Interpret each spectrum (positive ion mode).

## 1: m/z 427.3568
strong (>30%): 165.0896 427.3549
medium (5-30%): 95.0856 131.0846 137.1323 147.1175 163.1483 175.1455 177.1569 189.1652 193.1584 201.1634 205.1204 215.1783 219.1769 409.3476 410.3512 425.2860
The ion is C29H47O2+. RT 449 s.

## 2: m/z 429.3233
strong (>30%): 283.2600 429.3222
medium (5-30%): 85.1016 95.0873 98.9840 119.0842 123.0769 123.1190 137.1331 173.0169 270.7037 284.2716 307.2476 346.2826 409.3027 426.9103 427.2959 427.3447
Tentative composition C24H45O6+. A better scan would help confirm this. Some main peaks are unassigned, so the spectrum may be mixed. RT 453 s.

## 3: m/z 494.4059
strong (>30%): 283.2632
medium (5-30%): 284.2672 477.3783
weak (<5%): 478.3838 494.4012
The ion is C26H56NO7+. Some main peaks are unassigned, so the spectrum may be mixed. RT 454 s.

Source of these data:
Organism: Homo sapiens
Instrument: maXis impact HD
Study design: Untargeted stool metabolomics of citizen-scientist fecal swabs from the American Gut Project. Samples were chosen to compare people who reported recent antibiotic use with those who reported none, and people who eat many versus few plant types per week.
Extract: 90% ethanol-water
Method: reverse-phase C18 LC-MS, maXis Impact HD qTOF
Material: stool (fecal swab)
Title: American Gut Phase 1 - Metabolomics
Tags: human, stool, fecal, metabolome
Accession: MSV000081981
